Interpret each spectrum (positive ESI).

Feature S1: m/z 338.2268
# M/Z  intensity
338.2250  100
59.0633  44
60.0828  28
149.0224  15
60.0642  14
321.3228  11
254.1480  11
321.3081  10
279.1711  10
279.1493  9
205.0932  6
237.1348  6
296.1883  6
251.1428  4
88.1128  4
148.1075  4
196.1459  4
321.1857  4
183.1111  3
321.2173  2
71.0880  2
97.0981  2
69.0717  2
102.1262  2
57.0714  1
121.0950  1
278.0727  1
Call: By mass alone: 148.1075 C5H14N3O2+, 88.1128 C5H14N+. Eluted at 11.1 min.

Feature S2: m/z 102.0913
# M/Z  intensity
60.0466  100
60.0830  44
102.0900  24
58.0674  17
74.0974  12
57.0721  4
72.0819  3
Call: Ion formula probably C5H12NO+. Eluted at 12.4 min.

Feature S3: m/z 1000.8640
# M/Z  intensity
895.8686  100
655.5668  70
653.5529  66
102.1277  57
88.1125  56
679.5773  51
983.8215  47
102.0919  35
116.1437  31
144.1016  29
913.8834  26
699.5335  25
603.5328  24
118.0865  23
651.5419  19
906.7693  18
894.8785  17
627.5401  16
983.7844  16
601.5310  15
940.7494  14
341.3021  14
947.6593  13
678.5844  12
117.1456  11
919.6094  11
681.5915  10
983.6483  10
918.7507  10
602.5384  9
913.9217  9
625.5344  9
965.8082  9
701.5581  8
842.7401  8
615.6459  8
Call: By mass alone: 118.0865 C5H12NO2+, 116.1437 C7H18N+, 102.1277 C6H16N+, 102.0919 C5H12NO+, 88.1125 C5H14N+. Eluted at 10.4 min.

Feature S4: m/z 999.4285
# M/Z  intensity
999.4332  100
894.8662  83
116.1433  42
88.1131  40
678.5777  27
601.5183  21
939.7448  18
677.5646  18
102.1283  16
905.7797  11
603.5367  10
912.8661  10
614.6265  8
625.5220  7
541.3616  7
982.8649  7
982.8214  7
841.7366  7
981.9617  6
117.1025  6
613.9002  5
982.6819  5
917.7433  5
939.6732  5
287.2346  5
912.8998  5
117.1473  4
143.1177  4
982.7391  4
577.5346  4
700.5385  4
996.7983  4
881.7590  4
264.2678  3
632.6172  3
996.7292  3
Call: By mass alone: 117.1025 C5H13N2O+, 116.1433 C7H18N+, 102.1283 C6H16N+. Eluted at 10.4 min.

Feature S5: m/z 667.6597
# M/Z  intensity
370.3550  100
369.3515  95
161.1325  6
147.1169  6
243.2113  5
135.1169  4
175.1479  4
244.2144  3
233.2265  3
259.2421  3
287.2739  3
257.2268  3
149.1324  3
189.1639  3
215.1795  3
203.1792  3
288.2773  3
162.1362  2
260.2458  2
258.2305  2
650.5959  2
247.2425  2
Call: By mass alone: 161.1325 C12H17+, 147.1169 C11H15+. Eluted at 10.7 min.

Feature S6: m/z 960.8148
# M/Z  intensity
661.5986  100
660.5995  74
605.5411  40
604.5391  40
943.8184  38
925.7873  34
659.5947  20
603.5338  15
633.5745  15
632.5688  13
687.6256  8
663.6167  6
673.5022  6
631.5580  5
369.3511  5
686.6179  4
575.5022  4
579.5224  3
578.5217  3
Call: Ion formula probably C57H111NNaO8+. Another ion of the same compound would help confirm this. Estimated probability 0.59. Eluted at 11.0 min.
Fragment ions: 633.5745 C39H78NaO4+; 661.5986 C39H81O7+

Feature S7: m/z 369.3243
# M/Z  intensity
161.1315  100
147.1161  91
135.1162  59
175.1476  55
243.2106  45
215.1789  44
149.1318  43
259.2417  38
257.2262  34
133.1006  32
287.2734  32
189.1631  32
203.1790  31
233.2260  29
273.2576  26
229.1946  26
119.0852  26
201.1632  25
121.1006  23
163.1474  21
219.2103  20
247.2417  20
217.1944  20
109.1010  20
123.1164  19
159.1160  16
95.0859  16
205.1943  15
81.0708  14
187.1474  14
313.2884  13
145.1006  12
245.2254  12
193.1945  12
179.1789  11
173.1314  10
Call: Tentative formulas, best first: C25H41N2+ 0.19. By mass alone: 163.1474 C12H19+, 161.1315 C12H17+, 159.1160 C12H15+, 149.1318 C11H17+, 147.1161 C11H15+, 145.1006 C11H13+, 135.1162 C10H15+, 133.1006 C10H13+, 123.1164 C9H15+, 121.1006 C9H13+, 119.0852 C9H11+, 109.1010 C8H13+, 95.0859 C7H11+, 81.0708 C6H9+. Eluted at 10.9 min.

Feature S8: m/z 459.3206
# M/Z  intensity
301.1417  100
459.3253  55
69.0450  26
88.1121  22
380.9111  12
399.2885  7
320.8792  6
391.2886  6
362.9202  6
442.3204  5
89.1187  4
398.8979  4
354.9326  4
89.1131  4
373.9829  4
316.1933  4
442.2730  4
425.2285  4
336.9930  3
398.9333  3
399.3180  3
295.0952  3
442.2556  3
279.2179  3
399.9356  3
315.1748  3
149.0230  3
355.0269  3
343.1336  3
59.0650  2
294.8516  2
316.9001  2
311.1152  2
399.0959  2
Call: Tentative formulas, best first: C27H43N2O4+ 0.08. By mass alone: 88.1121 C5H14N+, 69.0450 C3H5N2+. Eluted at 12.0 min.

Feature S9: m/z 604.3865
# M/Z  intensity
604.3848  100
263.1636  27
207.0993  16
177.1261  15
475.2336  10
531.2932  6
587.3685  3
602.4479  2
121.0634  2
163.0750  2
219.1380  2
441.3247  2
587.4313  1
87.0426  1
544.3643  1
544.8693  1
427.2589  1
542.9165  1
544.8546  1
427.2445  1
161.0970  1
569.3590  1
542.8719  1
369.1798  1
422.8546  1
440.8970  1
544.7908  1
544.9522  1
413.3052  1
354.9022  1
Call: [M+NH4]+ of C34H50O8; best candidate, uncertain: Cc1cc(CCC(=O)OCCOCCOCCOC(=O)CCc2cc(C)c(O)c(C(C)(C)C)c2)cc(C(C)(C)C)c1O. Class: Benzene and substituted derivatives. Estimated probability 0.59. Eluted at 11.9 min.
Chance of each structure for C34H50O8 [M+NH4]+: Cc1cc(CCC(=O)OCCOCCOCCOC(=O)CCc2cc(C)c(O)c(C(C)(C)C)c2)cc(C(C)(C)C)c1O: 59%; Cc1cc(O)c(C(C)(C)C)cc1CCC(=O)OCCOCCOCCOC(=O)CCc1cc(C(C)(C)C)c(O)cc1C: 5%; something else: 36%
Fragment ions: 163.0750 C10H11O2+; 177.1261 C12H17O+; 219.1380 C14H19O2+; 263.1636 C16H23O3+; 475.2336 C26H35O8+; 531.2932 C30H43O8+ (C4H11N lost); 544.3643 C32H50NO6+ (C2H4O2 lost); 604.3848 C34H54NO8+ (precursor)

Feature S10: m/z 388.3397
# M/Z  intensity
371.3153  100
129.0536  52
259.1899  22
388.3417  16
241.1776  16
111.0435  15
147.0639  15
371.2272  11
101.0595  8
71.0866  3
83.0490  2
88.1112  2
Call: Likely Di(2-ethylhexyl) adipate, CCCCC(CC)COC(=O)CCCCC(=O)OCC(CC)CCCC (C22H42O4, [M+NH4]+). Class: Fatty Acyls. Estimated probability 0.85. Eluted at 12.0 min.
Chance of each structure for C22H42O4 [M+NH4]+: Di(2-ethylhexyl) adipate, CCCCC(CC)COC(=O)CCCCC(=O)OCC(CC)CCCC: 85%; Dioctyl adipate, CCCCCCCCOC(=O)CCCCC(=O)OCCCCCCCC: 7%; something else: 8%
Fragment ions: 101.0595 C5H9O2+; 111.0435 C6H7O2+; 129.0536 C6H9O3+; 147.0639 C6H11O4+; 259.1899 C14H27O4+ (piece *OC(=O)CCCCC(=O)OCC(CC)CCCC); 371.3153 C22H43O4+ (NH3 lost); 388.3417 C22H46NO4+ (precursor)

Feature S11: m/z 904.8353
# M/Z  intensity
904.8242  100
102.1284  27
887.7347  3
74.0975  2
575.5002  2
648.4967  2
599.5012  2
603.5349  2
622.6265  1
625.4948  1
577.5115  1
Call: Ion formula probably C57H110NO6+. Estimated probability 0.72. Eluted at 10.1 min.
Fragment ions: 575.5002 C37H67O4+; 603.5349 C39H71O4+; 904.8242 C57H110NO6+ (precursor)

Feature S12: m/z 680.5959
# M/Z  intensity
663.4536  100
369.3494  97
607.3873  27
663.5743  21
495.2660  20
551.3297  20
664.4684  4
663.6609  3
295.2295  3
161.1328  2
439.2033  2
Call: Ion formula probably C43H79NNaO3+. Another ion of the same compound would help confirm this. Much of the strong signal is not assigned to this ion. Eluted at 10.0 min.

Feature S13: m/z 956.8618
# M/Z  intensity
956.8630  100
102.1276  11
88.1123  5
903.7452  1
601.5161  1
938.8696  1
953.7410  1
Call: By mass alone: 102.1276 C6H16N+, 88.1123 C5H14N+. Eluted at 10.3 min.

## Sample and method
Run type: pooled QC
Method: QTOF positive mode
Project: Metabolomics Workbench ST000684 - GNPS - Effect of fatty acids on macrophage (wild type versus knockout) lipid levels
